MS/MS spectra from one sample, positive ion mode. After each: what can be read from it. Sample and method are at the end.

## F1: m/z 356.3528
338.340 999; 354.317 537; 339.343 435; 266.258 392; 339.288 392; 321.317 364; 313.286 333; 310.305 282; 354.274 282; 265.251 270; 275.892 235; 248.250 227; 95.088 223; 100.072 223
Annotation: Best ion formula, uncertain: C22H46NO2+. This scan alone may not settle the call. Some main peaks are unassigned, so the spectrum may be mixed. It comes off at 7.4 min.

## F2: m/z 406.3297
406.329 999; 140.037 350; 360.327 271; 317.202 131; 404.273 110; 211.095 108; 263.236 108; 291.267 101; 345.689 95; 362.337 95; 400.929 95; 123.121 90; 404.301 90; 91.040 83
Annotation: Best ion formula, uncertain: C23H45NNaO3+. Another ion of the same compound would help confirm this. It comes off at 7.3 min.

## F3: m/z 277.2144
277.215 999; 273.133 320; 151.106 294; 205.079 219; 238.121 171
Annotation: Best ion formula, uncertain: C16H30NaO2+. Another ion of the same compound would help confirm this. It comes off at 7.3 min.

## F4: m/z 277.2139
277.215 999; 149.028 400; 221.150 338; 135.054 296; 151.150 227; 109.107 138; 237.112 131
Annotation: Best ion formula, uncertain: C16H30NaO2+. Another ion of the same compound would help confirm this. It comes off at 7.2 min.

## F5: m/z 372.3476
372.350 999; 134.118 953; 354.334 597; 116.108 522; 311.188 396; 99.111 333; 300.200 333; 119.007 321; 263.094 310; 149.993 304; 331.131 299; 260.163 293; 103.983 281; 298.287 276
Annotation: Composition C22H46NO3+; not identified further. This scan alone may not settle the call. Some main peaks are unassigned, so the spectrum may be mixed. It comes off at 7.2 min.

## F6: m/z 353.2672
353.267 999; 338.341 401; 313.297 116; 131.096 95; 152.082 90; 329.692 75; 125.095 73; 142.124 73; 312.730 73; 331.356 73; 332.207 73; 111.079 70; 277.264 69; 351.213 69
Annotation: Best ion formula, uncertain: C19H38NaO4+. Another ion of the same compound would help confirm this. It comes off at 7.3 min.

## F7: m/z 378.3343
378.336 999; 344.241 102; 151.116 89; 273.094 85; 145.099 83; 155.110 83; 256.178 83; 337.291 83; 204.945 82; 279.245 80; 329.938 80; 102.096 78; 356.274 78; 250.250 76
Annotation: Best ion formula, uncertain: C22H45NNaO2+. Another ion of the same compound would help confirm this. It comes off at 7.2 min.

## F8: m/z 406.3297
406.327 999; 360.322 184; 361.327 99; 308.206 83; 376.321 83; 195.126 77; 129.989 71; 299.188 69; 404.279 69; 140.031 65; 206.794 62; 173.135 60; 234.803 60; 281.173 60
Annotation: Best ion formula, uncertain: C23H45NNaO3+. Another ion of the same compound would help confirm this. It comes off at 7.4 min.

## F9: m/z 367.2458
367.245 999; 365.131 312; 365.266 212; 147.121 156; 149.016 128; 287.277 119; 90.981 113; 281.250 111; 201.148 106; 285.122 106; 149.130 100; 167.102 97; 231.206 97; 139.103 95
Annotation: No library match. No confident formula. Losses from the precursor: HPO3 to 287.277. It comes off at 7.2 min.

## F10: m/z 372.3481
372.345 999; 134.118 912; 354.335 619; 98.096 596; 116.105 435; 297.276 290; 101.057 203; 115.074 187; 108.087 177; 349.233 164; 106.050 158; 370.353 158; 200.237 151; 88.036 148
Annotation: Composition C22H46NO3+; not identified further. This scan alone may not settle the call. It comes off at 7.2 min.

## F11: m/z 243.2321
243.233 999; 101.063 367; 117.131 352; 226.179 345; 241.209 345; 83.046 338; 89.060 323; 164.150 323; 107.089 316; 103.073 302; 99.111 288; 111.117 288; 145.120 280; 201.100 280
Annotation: Best ion formula, uncertain: C15H31O2+. This scan alone may not settle the call. Some main peaks are unassigned, so the spectrum may be mixed. It comes off at 7.4 min.

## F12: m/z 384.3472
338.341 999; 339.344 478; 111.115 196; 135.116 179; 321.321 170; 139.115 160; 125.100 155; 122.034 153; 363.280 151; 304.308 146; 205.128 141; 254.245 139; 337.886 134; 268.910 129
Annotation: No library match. No confident formula. Low-mass fragments fit 135.116 C10H15+. It comes off at 7.4 min.

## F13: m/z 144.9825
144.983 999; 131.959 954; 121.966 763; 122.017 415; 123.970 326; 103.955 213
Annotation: Best ion formula, uncertain: C2H7ClO3P+. Some main peaks are unassigned, so the spectrum may be mixed. It comes off at 7.1 min.

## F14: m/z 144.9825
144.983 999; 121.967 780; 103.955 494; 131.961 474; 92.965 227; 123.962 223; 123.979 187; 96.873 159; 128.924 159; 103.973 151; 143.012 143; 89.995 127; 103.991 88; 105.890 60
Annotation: Likely iron adduct ion: FeC3H7NO2+. This scan alone may not settle the call. It comes off at 7.3 min.

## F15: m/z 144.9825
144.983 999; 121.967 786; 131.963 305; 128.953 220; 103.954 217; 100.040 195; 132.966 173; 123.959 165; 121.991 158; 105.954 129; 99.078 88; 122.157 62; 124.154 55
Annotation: Likely iron adduct ion: FeC3H7NO2+. It comes off at 7.4 min.

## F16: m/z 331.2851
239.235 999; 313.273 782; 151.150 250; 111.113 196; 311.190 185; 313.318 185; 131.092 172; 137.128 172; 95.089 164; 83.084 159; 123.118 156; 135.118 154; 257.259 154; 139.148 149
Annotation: A weak lead: MG 16:0, C19H38O4, [M+H]+. Some main peaks are unassigned, so the spectrum may be mixed. It comes off at 7.3 min.

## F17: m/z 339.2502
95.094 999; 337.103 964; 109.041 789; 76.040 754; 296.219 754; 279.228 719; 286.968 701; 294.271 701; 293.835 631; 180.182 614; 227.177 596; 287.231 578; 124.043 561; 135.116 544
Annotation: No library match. No confident formula. Low-mass fragments fit 135.116 C10H15+, 76.040 C2H6NO2+. It comes off at 7.0 min.

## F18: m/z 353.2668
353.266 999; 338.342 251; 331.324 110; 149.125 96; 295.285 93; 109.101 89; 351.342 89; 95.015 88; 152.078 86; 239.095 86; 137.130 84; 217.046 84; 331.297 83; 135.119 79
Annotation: Best ion formula, uncertain: C19H38NaO4+. Another ion of the same compound would help confirm this. It comes off at 7.3 min.

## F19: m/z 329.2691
237.223 999 C16H29O+ loss of C3H8O3; 311.257 705 C19H35O3+ loss of H2O; 329.269 339 C19H37O4+ precursor; 219.209 323 C16H27+ loss of C3H10O4; 121.103 260; 255.232 255 C16H31O2+ loss of C3H6O2; 238.224 214; 123.116 190 C9H15+; 111.117 182 C8H15+; 97.100 176 C7H13+; 220.217 172; 135.117 153 C10H15+ loss of C9H22O4; 97.073 118; 179.036 114
Annotation: Best ion formula, uncertain: C19H37O4+. It comes off at 6.9 min.

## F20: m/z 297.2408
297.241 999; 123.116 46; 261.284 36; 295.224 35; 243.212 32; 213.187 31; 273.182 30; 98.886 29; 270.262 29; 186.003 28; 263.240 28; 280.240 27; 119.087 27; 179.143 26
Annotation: Best ion formula, uncertain: C16H34NaO3+. Another ion of the same compound would help confirm this. It comes off at 6.8 min.

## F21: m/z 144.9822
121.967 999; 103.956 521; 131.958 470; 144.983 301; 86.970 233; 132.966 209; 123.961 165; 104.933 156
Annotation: Likely inorganic or metal-containing ion. It comes off at 7.4 min.

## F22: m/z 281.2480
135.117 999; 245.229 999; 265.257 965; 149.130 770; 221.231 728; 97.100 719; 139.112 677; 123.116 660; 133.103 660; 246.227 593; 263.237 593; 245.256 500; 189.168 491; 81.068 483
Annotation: Best ion formula, uncertain: C18H33O2+. Some main peaks are unassigned, so the spectrum may be mixed. It comes off at 7.4 min.

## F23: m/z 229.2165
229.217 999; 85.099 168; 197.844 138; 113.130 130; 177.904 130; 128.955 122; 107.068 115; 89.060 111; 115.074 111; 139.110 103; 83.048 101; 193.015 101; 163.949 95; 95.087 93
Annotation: Composition C14H29O2+; not identified further. This scan alone may not settle the call. It comes off at 7.1 min.

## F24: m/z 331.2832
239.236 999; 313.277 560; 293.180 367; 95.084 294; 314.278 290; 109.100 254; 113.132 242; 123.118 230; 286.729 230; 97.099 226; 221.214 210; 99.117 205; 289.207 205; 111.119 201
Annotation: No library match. No confident formula. Low-mass fragments fit 123.118 C9H15+, 113.132 C8H17+, 99.117 C7H15+. It comes off at 7.3 min.

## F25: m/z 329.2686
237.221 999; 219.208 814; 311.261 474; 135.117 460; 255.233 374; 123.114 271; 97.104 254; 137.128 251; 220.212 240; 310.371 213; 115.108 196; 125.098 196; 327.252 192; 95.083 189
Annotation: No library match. No confident formula. It comes off at 6.9 min.

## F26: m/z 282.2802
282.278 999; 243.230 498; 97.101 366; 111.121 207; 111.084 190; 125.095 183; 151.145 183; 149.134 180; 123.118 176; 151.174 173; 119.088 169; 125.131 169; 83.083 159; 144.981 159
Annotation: Best ion formula, uncertain: C18H36NO+. Some main peaks are unassigned, so the spectrum may be mixed. It comes off at 7.3 min.

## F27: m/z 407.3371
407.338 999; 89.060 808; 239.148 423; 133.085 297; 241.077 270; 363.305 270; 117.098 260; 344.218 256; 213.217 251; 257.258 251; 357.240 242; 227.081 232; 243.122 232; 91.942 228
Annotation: Best ion formula, uncertain: C22H47O6+. This scan alone may not settle the call. Some main peaks are unassigned, so the spectrum may be mixed. It comes off at 6.8 min.

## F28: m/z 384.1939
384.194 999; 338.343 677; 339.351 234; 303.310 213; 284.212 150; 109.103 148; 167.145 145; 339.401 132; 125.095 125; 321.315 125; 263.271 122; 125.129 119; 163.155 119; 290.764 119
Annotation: Best ion formula, uncertain: C24H27NNaO2+. Another ion of the same compound would help confirm this. Some main peaks are unassigned, so the spectrum may be mixed. It comes off at 7.5 min.

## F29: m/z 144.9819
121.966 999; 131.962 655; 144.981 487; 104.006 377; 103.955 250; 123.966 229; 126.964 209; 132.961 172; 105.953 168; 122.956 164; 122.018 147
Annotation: Likely inorganic or metal-containing ion. It comes off at 6.9 min.

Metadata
Source: Homo sapiens
Mass spectrometer: maXis
Study design: Skin molecules were sampled by swabbing the hands of volunteers and their mobile phones to test whether traces of a person can be detected on objects. Runs cover several hand samples per volunteer plus one phone sample.
Clinical group: healthy
Method: C18 reverse phase, ESI positive, maXis
Extract: ethanol-water (1:1)
Material: hand skin swab
Project: Trace detection of skin molecules on objects Volunteers 1-11 MS/MS Data
Accession: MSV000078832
